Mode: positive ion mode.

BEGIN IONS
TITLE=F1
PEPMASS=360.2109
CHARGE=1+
70.065 760 C4H8N+
72.081 635 C4H10N+
84.081 135 C5H10N+
86.096 999 C5H12N+
102.055 114 C4H8NO2+
116.071 148 C5H10NO2+
120.081 259 C8H10N+
132.102 117 C6H14NO2+
200.140 183 C9H18N3O2+
201.124 405 C9H17N2O3+
217.135 186 C13H17N2O+
229.119 211 C10H17N2O4+
229.154 128 C11H21N2O3+
243.134 117 C11H19N2O4+
END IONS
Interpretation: Ion C16H30N3O6+, likely [M+H]+ of C16H29N3O6; structure open. A better scan would help confirm this. Elutes at 2.2 min.

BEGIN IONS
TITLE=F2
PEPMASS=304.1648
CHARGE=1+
70.065 499 C4H8N+
72.081 655 C4H10N+
84.081 189 C5H10N+
86.096 999 C5H12N+
87.100 187
110.071 220 C5H8N3+
120.081 227 C8H10N+
132.081 239 C9H10N+
143.118 314 C7H15N2O+
144.081 321 C10H10N+
144.122 183
159.092 792 C10H11N2+
188.071 218 C11H10NO2+
287.138 458 C16H19N2O3+ (NH3 lost)
END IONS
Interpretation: Likely Val-trp, CC(C)C(N)C(=O)NC(Cc1c[nH]c2ccccc12)C(=O)O or a close isomer (C16H21N3O3, [M+H]+). Likely class: Carboxylic acids and derivatives. A better scan would help confirm this. Elutes at 2.2 min.
Chance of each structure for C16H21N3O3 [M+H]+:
- 0.76 Val-trp, CC(C)C(N)C(=O)NC(Cc1c[nH]c2ccccc12)C(=O)O
- 0.24 none of these

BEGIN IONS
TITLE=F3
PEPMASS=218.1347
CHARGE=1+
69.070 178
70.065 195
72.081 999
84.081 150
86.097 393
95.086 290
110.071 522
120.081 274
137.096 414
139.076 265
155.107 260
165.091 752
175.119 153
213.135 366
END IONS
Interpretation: No confident match or formula. Elutes at 2.3 min.

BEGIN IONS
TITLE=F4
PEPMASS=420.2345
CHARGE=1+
70.065 126 C4H8N+
72.081 754 C4H10N+
84.044 367 C4H6NO+
84.081 36
86.096 190 C5H12N+
110.071 36
118.086 47 C5H12NO2+
120.081 71 C8H10N+
126.055 999 C6H8NO2+
127.059 75
136.076 50 C8H10NO+
204.087 67 C8H14NO5+
217.155 614 C10H21N2O3+
218.158 88
END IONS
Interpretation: Best ion formula, uncertain: C18H34N3O8+. Elutes at 2.3 min.

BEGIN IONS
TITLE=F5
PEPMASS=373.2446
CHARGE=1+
70.065 113 C4H8N+
72.081 80 C4H10N+
84.044 90 C4H6NO+
84.081 90 C5H10N+
86.096 999 C5H12N+
129.066 75 C5H9N2O2+
129.102 100 C6H13N2O+
132.102 322 C6H14NO2+
196.145 150 C10H18N3O+
197.129 221 C10H17N2O2+
214.155 59 C10H20N3O2+
215.139 176 C10H19N2O3+
242.150 65 C11H20N3O3+
243.133 120 C11H19N2O4+
END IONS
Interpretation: [M+H]+ of C17H32N4O5; a weak lead is Gln-Leu-Ile, CCC(C)C(NC(=O)C(CC(C)C)NC(=O)C(N)CCC(N)=O)C(=O)O or something close to it. Likely class: Carboxylic acids and derivatives. Elutes at 2.3 min.

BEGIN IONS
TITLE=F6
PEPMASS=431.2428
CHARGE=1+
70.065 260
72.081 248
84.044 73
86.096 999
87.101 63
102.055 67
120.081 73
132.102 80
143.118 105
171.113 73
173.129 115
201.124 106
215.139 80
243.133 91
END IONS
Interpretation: Small ions: 120.081 C8H10N+, 102.055 C4H8NO2+, 86.096 C5H12N+, 84.044 C4H6NO+, 72.081 C4H10N+, 70.065 C4H8N+. Possible markers: 86.096 (leucine or isoleucine immonium), 70.065 (proline immonium). Elutes at 2.3 min.

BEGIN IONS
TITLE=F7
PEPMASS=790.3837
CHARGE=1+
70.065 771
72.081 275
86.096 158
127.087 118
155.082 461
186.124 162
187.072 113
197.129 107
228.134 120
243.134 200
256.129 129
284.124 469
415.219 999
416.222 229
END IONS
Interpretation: Small ions: 86.096 C5H12N+, 72.081 C4H10N+, 70.065 C4H8N+. Possible markers: 86.096 (leucine or isoleucine immonium), 70.065 (proline immonium). Elutes at 2.3 min.

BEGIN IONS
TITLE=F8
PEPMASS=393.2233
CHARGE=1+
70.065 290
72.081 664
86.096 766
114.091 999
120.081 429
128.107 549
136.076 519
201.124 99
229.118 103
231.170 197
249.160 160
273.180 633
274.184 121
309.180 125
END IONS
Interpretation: Precursor loses C6H10O5 to 231.170. Small ions: 120.081 C8H10N+, 86.096 C5H12N+, 72.081 C4H10N+, 70.065 C4H8N+. Possible markers: 120.081 (phenylalanine immonium), 86.096 (leucine or isoleucine immonium), 70.065 (proline immonium). Tentative formulas, best first: C17H33N2O8+ (score 0.21, explains 88%). Elutes at 2.3 min.

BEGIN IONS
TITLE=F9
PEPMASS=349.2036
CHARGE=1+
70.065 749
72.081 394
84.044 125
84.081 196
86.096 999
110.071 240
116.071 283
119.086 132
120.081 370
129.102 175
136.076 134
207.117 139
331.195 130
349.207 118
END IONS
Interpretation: Precursor loses H2O to 331.195. Small ions: 120.081 C8H10N+, 119.086 C9H11+, 116.071 C5H10NO2+, 86.096 C5H12N+, 84.081 C5H10N+, 84.044 C4H6NO+, 72.081 C4H10N+, 70.065 C4H8N+. Possible markers: 120.081 (phenylalanine immonium), 86.096 (leucine or isoleucine immonium), 84.081 (lysine or pipecolate immonium). Tentative formulas, best first: C21H25N4O+ (score 0.10, explains 90%); C19H30N2O2P+ (score 0.09, explains 91%). Elutes at 2.3 min.

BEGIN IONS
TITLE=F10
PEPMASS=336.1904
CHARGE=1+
69.070 102 C5H9+
70.065 554 C4H8N+
72.081 645 C4H10N+
84.081 181 C5H10N+
86.097 999 C5H12N+
110.071 184 C5H8N3+
120.081 599 C8H10N+
126.022 225
129.102 193 C6H13N2O+
143.118 485 C7H15N2O+
166.086 107 C9H12NO2+
171.113 142 C8H15N2O2+
191.118 139 C11H15N2O+
225.121 118
END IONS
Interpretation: [M+H]+ of C17H25N3O4; a weak lead is Gly-Leu-Phe, CC(C)CC(NC(=O)CN)C(=O)NC(Cc1ccccc1)C(=O)O or something close to it. Elutes at 2.3 min.
Chance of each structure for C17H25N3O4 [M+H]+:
- 0.11 Gly-Leu-Phe, CC(C)CC(NC(=O)CN)C(=O)NC(Cc1ccccc1)C(=O)O
- 0.05 Leu-Gly-Phe, CC(C)CC(N)C(=O)NCC(=O)NC(Cc1ccccc1)C(=O)O
- 0.84 none of these

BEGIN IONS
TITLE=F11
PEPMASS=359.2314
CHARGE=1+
70.065 336 C4H8N+
72.081 89 C4H10N+
86.096 999 C5H12N+
120.081 137 C8H10N+
132.102 93 C6H14NO2+
141.102 60 C7H13N2O+
155.118 87 C8H15N2O+
183.113 141 C9H15N2O2+
200.140 380 C9H18N3O2+
201.124 237 C9H17N2O3+
213.124 96 C10H17N2O3+
228.134 113 C10H18N3O3+
229.119 109 C10H17N2O4+
229.155 69 C11H21N2O3+
END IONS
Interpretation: [M+H]+ of C16H30N4O5; a weak lead is Leu-Asn-Ile, CCC(C)C(NC(=O)C(CC(N)=O)NC(=O)C(N)CC(C)C)C(=O)O or something close to it. Elutes at 2.3 min.
Chance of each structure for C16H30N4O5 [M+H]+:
- 0.05 Leu-Asn-Ile, CCC(C)C(NC(=O)C(CC(N)=O)NC(=O)C(N)CC(C)C)C(=O)O
- 0.05 Ile-Asn-Ile, CCC(C)C(N)C(=O)NC(CC(N)=O)C(=O)NC(C(=O)O)C(C)CC
- 0.90 none of these

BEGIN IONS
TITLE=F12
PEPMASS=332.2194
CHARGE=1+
60.045 59 C2H6NO+
70.065 68 C4H8N+
72.081 58 C4H10N+
86.096 560 C5H12N+
87.055 78 C3H7N2O+
116.071 34
120.081 73 C8H10N+
128.107 54 C7H14NO+
132.102 68 C6H14NO2+
173.129 999 C8H17N2O2+
174.132 106
201.124 226 C9H17N2O3+
219.134 46 C9H19N2O4+
269.190 36
END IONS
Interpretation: [M+H]+ of C15H29N3O5; a weak lead is Ser-Ile-Leu, CCC(C)C(NC(=O)C(N)CO)C(=O)NC(CC(C)C)C(=O)O or something close to it. Likely class: Carboxylic acids and derivatives. Elutes at 2.3 min.

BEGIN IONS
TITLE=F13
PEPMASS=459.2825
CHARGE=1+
70.065 243 C4H8N+
72.081 348 C4H10N+
86.096 999 C5H12N+
87.100 57
102.055 55 C4H8NO2+
129.102 55 C6H13N2O+
136.076 75 C8H10NO+
183.113 77 C9H15N2O2+
185.165 76 C10H21N2O+
201.124 183 C9H17N2O3+
215.139 130 C10H19N2O3+
229.118 164 C10H17N2O4+
231.170 137 C11H23N2O3+
243.134 59 C11H19N2O4+
END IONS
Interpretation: Best ion formula, uncertain: C21H39N4O7+. Elutes at 2.4 min.

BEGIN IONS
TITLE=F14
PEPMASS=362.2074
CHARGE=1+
70.065 999 C4H8N+
72.081 363 C4H10N+
86.096 320 C5H12N+
110.071 94 C5H8N3+
116.071 96 C5H10NO2+
120.081 539 C8H10N+
169.134 81 C9H17N2O+
215.139 684 C10H19N2O3+
216.142 90
217.135 207 C13H17N2O+
219.150 116 C13H19N2O+
245.129 131 C14H17N2O2+
263.139 123 C14H19N2O3+ (C5H9NO lost)
362.207 113 C19H28N3O4+ precursor
END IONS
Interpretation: Ion C19H28N3O4+, likely [M+H]+ of C19H27N3O4; structure open. Elutes at 2.4 min.
Chance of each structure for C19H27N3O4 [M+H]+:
- 0.09 Pro-Phe-Val, CC(C)C(NC(=O)C(Cc1ccccc1)NC(=O)C1CCCN1)C(=O)O
- 0.03 Phe-Pro-Val, CC(C)C(NC(=O)C1CCCN1C(=O)C(N)Cc1ccccc1)C(=O)O
- 0.88 none of these

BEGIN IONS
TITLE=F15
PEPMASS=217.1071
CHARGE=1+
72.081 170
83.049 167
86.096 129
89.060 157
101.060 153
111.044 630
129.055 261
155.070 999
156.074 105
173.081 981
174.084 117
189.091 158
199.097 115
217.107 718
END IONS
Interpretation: Precursor loses H2O to 199.097. Small ions: 89.060 C4H9O2+, 86.096 C5H12N+, 72.081 C4H10N+. Possible markers: 89.060 (polyethylene glycol unit). Elutes at 2.4 min.

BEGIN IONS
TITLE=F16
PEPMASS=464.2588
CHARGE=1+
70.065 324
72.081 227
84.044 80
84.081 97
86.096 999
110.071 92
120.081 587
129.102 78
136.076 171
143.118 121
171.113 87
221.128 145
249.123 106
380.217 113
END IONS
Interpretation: Small ions: 120.081 C8H10N+, 86.096 C5H12N+, 84.081 C5H10N+, 84.044 C4H6NO+, 72.081 C4H10N+, 70.065 C4H8N+. Possible markers: 120.081 (phenylalanine immonium), 86.096 (leucine or isoleucine immonium), 70.065 (proline immonium). Elutes at 2.4 min.

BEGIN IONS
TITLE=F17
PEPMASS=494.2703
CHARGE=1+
70.065 484 C4H8N+
72.081 252 C4H10N+
86.096 999 C5H12N+
102.055 109 C4H8NO2+
110.071 106 C5H8N3+
120.081 388 C8H10N+
128.107 175 C7H14NO+
136.076 198 C8H10NO+
173.129 298 C8H17N2O2+
197.129 116 C10H17N2O2+
201.124 187 C9H17N2O3+
215.139 261 C10H19N2O3+
229.155 174 C11H21N2O3+
243.137 110 C16H19O2+
END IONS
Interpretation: Best ion formula, uncertain: C21H40N3O10+. Elutes at 2.4 min.

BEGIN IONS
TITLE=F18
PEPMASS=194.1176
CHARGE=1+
58.066 167 C3H8N+
67.055 85 C5H7+
81.070 128 C6H9+
84.081 84 C5H10N+
93.070 98 C7H9+
94.066 97 C6H8N+
107.086 88 C8H11+ (C3H5NO2 lost)
108.081 122 C7H10N+ (C4H6O2 lost)
121.101 89 C9H13+ (C2H3NO2 lost)
135.044 496 C8H7O2+ (C3H9N lost)
138.055 250 C7H8NO2+ (C4H8 lost)
148.112 110 C10H14N+ (CH2O2 lost)
149.097 81 C10H13O+ (CH3NO lost)
194.118 999 C11H16NO2+ precursor
END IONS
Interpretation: Ion C11H16NO2+, likely [M+H]+ of C11H15NO2; structure open. Elutes at 2.4 min.

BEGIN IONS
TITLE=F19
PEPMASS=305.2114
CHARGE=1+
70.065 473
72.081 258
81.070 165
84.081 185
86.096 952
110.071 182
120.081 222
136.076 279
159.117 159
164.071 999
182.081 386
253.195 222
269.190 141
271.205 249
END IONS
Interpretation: Precursor loses 2 H2O to 269.190. Small ions: 159.117 C12H15+, 86.096 C5H12N+, 84.081 C5H10N+, 81.070 C6H9+, 72.081 C4H10N+, 70.065 C4H8N+. Possible markers: 86.096 (leucine or isoleucine immonium), 84.081 (lysine or pipecolate immonium), 70.065 (proline immonium). Elutes at 2.4 min.

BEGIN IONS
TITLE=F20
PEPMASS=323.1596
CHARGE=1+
86.096 44 C5H12N+
124.076 219 C7H10NO+
126.091 44 C7H12NO+
136.076 96 C8H10NO+
164.070 999 C9H10NO2+
165.074 104
182.081 873 C9H12NO3+
183.085 100
END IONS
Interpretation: Best ion formula, uncertain: C16H23N2O5+. Elutes at 2.4 min.

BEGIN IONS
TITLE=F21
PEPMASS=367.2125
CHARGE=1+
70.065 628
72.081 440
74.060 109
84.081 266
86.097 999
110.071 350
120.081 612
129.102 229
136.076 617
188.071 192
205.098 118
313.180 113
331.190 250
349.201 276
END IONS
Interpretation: Precursor loses H2O to 349.201, 2 H2O to 331.190. Tentative formulas, best first: C21H27N4O2+ (score 0.54, explains 100%). The first would be C21H26N4O2 as [M+H]+. If C21H27N4O2+: assigned ions: 349.201 C21H25N4O+, 331.190 C21H23N4+, 205.098 C11H13N2O2+, 188.071 C11H10NO2+, 136.076 C8H10NO+, 129.102 C6H13N2O+, 120.081 C8H10N+, 110.071 C5H8N3+, 86.097 C5H12N+, 84.081 C5H10N+, 74.060 C3H8NO+, 72.081 C4H10N+, 70.065 C4H8N+. Elutes at 2.4 min.

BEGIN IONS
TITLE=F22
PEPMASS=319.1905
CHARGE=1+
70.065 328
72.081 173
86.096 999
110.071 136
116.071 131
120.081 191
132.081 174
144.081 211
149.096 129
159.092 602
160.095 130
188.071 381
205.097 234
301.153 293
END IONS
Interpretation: Small ions: 144.081 C10H10N+, 132.081 C9H10N+, 120.081 C8H10N+, 116.071 C5H10NO2+, 86.096 C5H12N+, 72.081 C4H10N+, 70.065 C4H8N+. Possible markers: 120.081 (phenylalanine immonium), 86.096 (leucine or isoleucine immonium), 70.065 (proline immonium). Elutes at 2.4 min.

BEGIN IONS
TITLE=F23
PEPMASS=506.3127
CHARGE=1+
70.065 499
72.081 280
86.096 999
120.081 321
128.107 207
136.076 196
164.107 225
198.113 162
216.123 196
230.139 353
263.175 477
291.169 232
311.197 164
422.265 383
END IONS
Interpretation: Small ions: 120.081 C8H10N+, 86.096 C5H12N+, 72.081 C4H10N+, 70.065 C4H8N+. Possible markers: 120.081 (phenylalanine immonium), 86.096 (leucine or isoleucine immonium), 70.065 (proline immonium). Elutes at 2.4 min.

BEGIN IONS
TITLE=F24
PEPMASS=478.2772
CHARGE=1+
70.065 266 C4H8N+
72.081 320 C4H10N+
84.081 63 C5H10N+
86.097 999 C5H12N+
110.071 85 C5H8N3+
120.081 493 C8H10N+
128.107 263 C7H14NO+
136.076 105 C8H10NO+
157.134 118 C8H17N2O+
185.129 93 C9H17N2O2+
199.144 88 C10H19N2O2+
203.139 66 C9H19N2O3+
241.191 125 C13H25N2O2+
249.123 63 C13H17N2O3+
END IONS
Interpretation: Ion C21H40N3O9+, likely [M+H]+ of C21H39N3O9; structure open. A better scan would help confirm this. Elutes at 2.5 min.

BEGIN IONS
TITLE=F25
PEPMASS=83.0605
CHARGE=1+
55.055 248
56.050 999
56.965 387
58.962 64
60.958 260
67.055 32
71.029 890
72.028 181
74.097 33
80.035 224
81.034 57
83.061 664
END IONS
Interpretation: Ion formula C4H7N2+; adduct and structure open. A better scan would help confirm this. Elutes at 2.5 min.

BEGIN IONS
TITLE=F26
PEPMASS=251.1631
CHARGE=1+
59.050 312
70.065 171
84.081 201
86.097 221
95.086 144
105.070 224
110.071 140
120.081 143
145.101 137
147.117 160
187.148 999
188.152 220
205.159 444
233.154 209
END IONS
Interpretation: Precursor loses H2O to 233.154, CH2O2 to 205.159, CH2O2 + H2O to 187.148. Small ions: 147.117 C11H15+, 145.101 C11H13+, 105.070 C8H9+, 95.086 C7H11+, 86.097 C5H12N+, 84.081 C5H10N+, 70.065 C4H8N+, 59.050 C3H7O+. Possible markers: 86.097 (leucine or isoleucine immonium), 84.081 (lysine or pipecolate immonium), 70.065 (proline immonium). Elutes at 2.5 min.

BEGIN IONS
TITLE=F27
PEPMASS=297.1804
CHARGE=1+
70.065 70 C4H8N+
71.049 31
71.086 40 C5H11+
72.081 37
81.070 50 C6H9+
86.096 117 C5H12N+
110.071 44
120.081 63 C8H10N+
121.040 87 C6H5N2O+
139.050 999 C6H7N2O2+
140.054 69
141.128 44 C9H17O+
251.179 31
297.180 630 C15H25N2O4+ precursor
END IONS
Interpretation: Best ion formula, uncertain: C15H25N2O4+. This ion alone may not settle the call. Elutes at 2.5 min.

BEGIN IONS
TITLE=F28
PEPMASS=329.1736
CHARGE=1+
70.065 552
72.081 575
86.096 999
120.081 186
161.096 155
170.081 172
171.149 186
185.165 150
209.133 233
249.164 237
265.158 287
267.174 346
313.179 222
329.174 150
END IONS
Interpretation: Precursor loses CH2O2 + H2O to 265.158. Small ions: 120.081 C8H10N+, 86.096 C5H12N+, 72.081 C4H10N+, 70.065 C4H8N+. Possible markers: 120.081 (phenylalanine immonium), 86.096 (leucine or isoleucine immonium), 70.065 (proline immonium). Elutes at 2.5 min.

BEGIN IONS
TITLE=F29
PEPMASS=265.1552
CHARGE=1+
59.050 83 C3H7O+
70.065 106 C4H8N+
72.081 999 C4H10N+
84.081 73 C5H10N+
86.096 162 C5H12N+
119.086 70 C9H11+
120.081 570 C8H10N+
166.086 148 C9H12NO2+ (C5H9NO lost)
190.123 191 C12H16NO+ (C2H5NO2 lost)
203.143 84
207.117 90
208.124 76
247.152 68
249.111 65
END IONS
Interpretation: Ion formula C14H21N2O3+; adduct and structure open. Likely class: Carboxylic acids and derivatives. A better scan would help confirm this. Elutes at 2.5 min.

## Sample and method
Organism: Mus musculus
Instrument: Q-Exactive
Preparation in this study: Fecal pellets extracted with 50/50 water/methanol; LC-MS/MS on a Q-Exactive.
Sample metadata: dose: 8 weeks; extract: 50/50 water/methanol; treatment: room air control; genotype: LDLR knockout; latitude and longitude as deposited: 32.84 N, 117.26 W; setting: On counter; medium: high-fat diet; material: feces; time: collection 9; cage: 3
Data set: Mouse Fecal Metabolites
